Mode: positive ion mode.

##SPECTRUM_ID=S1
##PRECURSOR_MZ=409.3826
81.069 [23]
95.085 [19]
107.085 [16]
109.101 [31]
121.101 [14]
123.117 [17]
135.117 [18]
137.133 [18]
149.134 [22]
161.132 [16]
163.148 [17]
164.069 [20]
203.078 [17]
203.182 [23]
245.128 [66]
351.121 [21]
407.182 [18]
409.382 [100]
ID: Best ion formula, uncertain: C30H49+. Observed at 413 s.

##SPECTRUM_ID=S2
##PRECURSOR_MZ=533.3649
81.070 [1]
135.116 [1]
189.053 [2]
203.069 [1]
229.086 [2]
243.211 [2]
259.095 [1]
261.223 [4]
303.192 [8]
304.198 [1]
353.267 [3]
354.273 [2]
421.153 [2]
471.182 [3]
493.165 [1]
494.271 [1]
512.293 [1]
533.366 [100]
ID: Small ions: 81.070 C6H9+. Observed at 417 s.

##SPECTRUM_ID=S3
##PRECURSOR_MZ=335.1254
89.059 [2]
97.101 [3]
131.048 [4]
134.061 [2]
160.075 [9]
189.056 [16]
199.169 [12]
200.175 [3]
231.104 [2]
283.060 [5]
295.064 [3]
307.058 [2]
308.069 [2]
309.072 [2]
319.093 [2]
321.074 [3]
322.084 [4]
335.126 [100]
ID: Reads as calcium adduct ion (CaC13H24N2O4Na+). (p = 0.51). Observed at 420 s.

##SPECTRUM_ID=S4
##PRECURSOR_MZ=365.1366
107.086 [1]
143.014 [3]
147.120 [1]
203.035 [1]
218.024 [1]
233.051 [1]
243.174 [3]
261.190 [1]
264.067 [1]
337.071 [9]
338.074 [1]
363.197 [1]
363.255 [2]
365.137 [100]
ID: The ion is C20H22NaO5+. This ion alone may not settle the call. Observed at 422 s.

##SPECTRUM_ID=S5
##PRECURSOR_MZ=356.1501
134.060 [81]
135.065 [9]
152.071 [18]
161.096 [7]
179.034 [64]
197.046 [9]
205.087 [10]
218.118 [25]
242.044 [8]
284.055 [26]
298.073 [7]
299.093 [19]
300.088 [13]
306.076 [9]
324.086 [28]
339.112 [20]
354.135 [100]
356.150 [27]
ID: Reads as metal adduct ion. (p = 0.51). Observed at 422 s.

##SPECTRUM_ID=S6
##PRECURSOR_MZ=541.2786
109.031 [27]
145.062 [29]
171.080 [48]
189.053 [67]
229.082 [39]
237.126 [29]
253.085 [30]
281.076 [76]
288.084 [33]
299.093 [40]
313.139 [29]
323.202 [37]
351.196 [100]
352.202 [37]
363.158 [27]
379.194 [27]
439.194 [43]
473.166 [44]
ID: Unassigned. Observed at 424 s.

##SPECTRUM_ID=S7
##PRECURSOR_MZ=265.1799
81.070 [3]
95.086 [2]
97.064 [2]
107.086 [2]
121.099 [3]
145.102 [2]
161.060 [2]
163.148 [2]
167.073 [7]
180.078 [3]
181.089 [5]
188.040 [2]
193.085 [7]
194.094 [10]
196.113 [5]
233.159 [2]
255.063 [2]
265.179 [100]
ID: Best ion formula, uncertain: C16H25O3+. Observed at 424 s.

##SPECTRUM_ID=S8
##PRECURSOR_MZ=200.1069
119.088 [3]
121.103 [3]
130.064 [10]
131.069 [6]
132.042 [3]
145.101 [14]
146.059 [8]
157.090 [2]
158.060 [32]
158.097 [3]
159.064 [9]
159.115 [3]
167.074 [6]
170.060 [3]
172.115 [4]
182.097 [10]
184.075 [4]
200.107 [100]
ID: The ion is C13H14NO+. A better scan would help confirm this. (p = 0.97). Observed at 426 s.
Peaks:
200.107 precursor
184.075 C12H10NO+ (CH4 lost)
170.060 C11H8NO+ (C2H6 lost)
158.097 C11H12N+ (C2H2O lost)
158.060 C10H8NO+ (C3H6 lost)
146.059 C9H8NO+ (C4H6 lost)
145.101 C11H13+ (C2HNO lost)
130.064 C9H8N+ (C4H6O lost)
Ranked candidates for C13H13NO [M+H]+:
1,2,3,4-Tetrahydro-acridin-9-ol, Oc1c2c(nc3ccccc13)CCCC2: 13%
3-(3'-Methyl-2'-butenylidene)-2-indolinone, CC(C)=CC=C1C(=O)Nc2ccccc21: 7%
2-(3-methylbut-2-enylidene)-1H-indol-3-one, CC(C)=CC=C1Nc2ccccc2C1=O: 5%
none of these: 75%

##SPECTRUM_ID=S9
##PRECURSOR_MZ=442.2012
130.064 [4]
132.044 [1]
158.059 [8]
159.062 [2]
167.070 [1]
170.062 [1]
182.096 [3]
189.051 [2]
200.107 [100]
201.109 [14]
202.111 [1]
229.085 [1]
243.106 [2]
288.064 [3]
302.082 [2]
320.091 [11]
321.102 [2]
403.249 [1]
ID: Best ion formula, uncertain: C28H28NO4+. (p = 0.50). Observed at 428 s.
Peaks:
320.091 C19H14NO4+
200.107 C13H14NO+
158.059 C10H8NO+
130.064 C9H8N+

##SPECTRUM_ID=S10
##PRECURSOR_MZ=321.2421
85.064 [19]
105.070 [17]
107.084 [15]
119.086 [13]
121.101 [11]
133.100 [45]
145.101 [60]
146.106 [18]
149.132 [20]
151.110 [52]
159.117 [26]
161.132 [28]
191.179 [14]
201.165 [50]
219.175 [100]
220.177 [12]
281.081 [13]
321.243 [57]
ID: C20H33O3+; most likely C20H32O3 as [M+H]+. No structure assigned. (p = 0.71). Observed at 429 s.
Peaks:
321.243 precursor
219.175 C15H23O+
191.179 C14H23+
161.132 C12H17+
159.117 C12H15+
149.132 C11H17+
145.101 C11H13+
133.100 C10H13+
121.101 C9H13+
119.086 C9H11+
105.070 C8H9+
85.064 C5H9O+

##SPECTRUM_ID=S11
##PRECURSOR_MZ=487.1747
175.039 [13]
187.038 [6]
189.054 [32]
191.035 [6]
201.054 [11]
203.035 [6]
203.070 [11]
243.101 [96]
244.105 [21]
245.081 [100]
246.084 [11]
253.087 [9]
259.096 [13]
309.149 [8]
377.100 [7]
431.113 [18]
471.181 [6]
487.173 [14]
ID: C29H27O7+; most likely C29H26O7 as [M+H]+. No structure assigned. (p = 0.76). Observed at 429 s.
Peaks:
487.173 precursor
431.113 C25H19O7+ (C4H8 lost)
377.100 C22H17O6+
309.149 C20H21O3+
259.096 C15H15O4+
245.081 C14H13O4+
243.101 C15H15O3+
203.070 C12H11O3+
201.054 C12H9O3+
189.054 C11H9O3+
187.038 C11H7O3+
175.039 C10H7O3+

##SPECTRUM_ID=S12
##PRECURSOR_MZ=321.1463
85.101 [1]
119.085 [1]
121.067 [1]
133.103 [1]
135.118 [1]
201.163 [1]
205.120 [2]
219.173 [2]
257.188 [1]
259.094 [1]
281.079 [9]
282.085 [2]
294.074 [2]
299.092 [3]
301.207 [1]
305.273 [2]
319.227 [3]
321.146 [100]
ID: The ion is C19H22NaO3+. This ion alone may not settle the call. Observed at 433 s.

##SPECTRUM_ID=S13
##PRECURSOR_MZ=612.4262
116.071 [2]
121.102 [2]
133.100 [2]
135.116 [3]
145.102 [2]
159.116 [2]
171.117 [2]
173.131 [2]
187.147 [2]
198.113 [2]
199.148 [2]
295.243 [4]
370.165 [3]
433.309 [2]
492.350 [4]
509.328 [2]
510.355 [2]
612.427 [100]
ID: Best ion formula, uncertain: C37H58NO6+. (p = 0.59). Observed at 436 s.
Peaks:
612.427 precursor
510.355 C32H48NO4+
433.309 C30H41O2+
370.165 C21H24NO5+
199.148 C15H19+
187.147 C14H19+
171.117 C13H15+
159.116 C12H15+
135.116 C10H15+
133.100 C10H13+
121.102 C9H13+
116.071 C5H10NO2+

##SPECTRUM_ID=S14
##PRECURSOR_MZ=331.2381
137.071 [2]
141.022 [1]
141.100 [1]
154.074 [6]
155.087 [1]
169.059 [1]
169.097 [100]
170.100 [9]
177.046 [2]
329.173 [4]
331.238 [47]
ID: Best ion formula, uncertain: C20H31N2O2+. (p = 0.57). Observed at 436 s.
Peaks:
331.238 precursor
169.097 C8H13N2O2+

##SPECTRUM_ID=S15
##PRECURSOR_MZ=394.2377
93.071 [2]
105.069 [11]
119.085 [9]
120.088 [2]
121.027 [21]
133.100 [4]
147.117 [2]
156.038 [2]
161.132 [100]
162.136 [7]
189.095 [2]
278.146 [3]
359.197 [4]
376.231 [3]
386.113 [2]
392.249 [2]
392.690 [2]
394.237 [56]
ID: Best ion formula, uncertain: C25H32NO3+. (p = 0.85). Observed at 437 s.
Peaks:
394.237 precursor
161.132 C12H17+
121.027 C7H5O2+
119.085 C9H11+
105.069 C8H9+

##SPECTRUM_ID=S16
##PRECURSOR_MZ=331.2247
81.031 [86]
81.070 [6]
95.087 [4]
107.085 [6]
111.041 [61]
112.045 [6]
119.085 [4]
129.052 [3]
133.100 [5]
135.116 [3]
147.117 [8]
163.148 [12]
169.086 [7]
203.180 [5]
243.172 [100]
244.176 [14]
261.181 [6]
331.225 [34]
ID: C19H32NaO3+; most likely C19H32O3 as [M+Na]+. No structure assigned. Likely class: Prenol lipids. (p = 0.71). Observed at 439 s.
Peaks:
331.225 precursor
261.181 C15H26NaO2+ (C4H6O lost)
243.172 C15H24NaO+ (C4H8O2 lost)
203.180 C15H23+
169.086 C9H13O3+
163.148 C12H19+
147.117 C11H15+
119.085 C9H11+
111.041 C4H8NaO2+
107.085 C8H11+
81.070 C6H9+
81.031 C3H6NaO+
Ranked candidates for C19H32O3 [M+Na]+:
CC1=CC2C(CC1OC(=O)C(C)C)C(C)CCC2C(C)(C)O: 23%
none of these: 77%

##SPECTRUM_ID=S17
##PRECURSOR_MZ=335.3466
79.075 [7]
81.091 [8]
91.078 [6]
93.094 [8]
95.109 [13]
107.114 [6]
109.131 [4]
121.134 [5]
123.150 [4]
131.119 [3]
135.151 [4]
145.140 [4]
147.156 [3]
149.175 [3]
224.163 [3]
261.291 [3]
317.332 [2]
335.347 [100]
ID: Unknown. Observed at 445 s.

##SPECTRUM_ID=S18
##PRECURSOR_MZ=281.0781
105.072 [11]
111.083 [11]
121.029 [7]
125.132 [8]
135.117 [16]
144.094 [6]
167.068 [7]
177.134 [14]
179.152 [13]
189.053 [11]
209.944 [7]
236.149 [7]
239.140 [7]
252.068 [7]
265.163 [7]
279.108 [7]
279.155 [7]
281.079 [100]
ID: Best ion formula, uncertain: C15H14NaO4+. A better scan would help confirm this. Observed at 448 s.

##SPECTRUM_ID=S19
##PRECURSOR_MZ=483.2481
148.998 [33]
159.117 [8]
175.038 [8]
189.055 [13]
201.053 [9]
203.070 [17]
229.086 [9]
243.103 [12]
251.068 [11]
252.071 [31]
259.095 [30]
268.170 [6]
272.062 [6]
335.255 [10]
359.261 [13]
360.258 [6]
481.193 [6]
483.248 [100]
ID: The ion is C23H41NaO7P+. A better scan would help confirm this. Observed at 449 s.

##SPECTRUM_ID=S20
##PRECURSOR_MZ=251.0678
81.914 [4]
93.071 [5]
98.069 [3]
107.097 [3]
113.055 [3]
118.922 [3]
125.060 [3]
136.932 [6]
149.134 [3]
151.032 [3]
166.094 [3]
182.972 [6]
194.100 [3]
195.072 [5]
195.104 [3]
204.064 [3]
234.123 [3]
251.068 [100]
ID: The ion is C14H12NaO3+. This ion alone may not settle the call. Observed at 449 s.

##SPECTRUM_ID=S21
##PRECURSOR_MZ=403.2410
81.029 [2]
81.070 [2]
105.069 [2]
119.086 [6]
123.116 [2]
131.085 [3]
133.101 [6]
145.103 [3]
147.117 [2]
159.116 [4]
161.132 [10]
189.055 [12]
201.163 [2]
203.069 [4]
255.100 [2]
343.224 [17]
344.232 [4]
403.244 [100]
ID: Small ions: 161.132 C12H17+, 159.116 C12H15+, 147.117 C11H15+, 133.101 C10H13+, 131.085 C10H11+, 119.086 C9H11+, 105.069 C8H9+, 81.070 C6H9+. Observed at 449 s.

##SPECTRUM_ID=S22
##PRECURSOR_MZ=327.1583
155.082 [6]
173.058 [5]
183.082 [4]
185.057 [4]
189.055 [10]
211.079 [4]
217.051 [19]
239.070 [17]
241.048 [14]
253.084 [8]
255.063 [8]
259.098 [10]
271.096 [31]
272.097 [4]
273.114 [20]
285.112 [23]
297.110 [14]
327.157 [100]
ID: The ion is C20H23O4+. A better scan would help confirm this. Observed at 449 s.

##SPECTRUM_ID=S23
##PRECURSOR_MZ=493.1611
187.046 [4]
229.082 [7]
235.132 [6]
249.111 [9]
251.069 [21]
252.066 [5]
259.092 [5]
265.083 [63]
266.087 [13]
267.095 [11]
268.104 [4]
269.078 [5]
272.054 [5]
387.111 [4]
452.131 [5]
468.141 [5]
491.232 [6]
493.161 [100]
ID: C29H26NaO6+; most likely C29H26O6 as [M+Na]+. No structure assigned. A better scan would help confirm this. (p = 0.77). Observed at 450 s.
Peaks:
493.161 precursor
269.078 C14H14NaO4+
265.083 C15H14NaO3+
249.111 C14H17O4+
235.132 C14H19O3+
229.082 C12H14NaO3+

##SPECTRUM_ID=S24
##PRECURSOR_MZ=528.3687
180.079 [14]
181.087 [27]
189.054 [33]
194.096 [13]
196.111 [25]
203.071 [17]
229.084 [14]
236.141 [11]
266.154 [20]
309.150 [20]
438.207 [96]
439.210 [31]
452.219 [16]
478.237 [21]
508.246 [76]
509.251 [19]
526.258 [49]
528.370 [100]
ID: Best ion formula, uncertain: C32H50NO5+. This ion alone may not settle the call. Much of the strong signal is not assigned to this ion. Observed at 453 s.

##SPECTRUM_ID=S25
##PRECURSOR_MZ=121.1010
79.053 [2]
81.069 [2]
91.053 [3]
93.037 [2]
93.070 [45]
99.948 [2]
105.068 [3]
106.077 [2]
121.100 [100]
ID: The ion is C9H13+. A better scan would help confirm this. (p = 0.98). Observed at 455 s.
Peaks:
121.100 precursor
93.070 C7H9+ (C2H4 lost)
81.069 C6H9+ (C3H4 lost)

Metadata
Organism: Citrus sinensis
MS platform: maXis 4G
Preparation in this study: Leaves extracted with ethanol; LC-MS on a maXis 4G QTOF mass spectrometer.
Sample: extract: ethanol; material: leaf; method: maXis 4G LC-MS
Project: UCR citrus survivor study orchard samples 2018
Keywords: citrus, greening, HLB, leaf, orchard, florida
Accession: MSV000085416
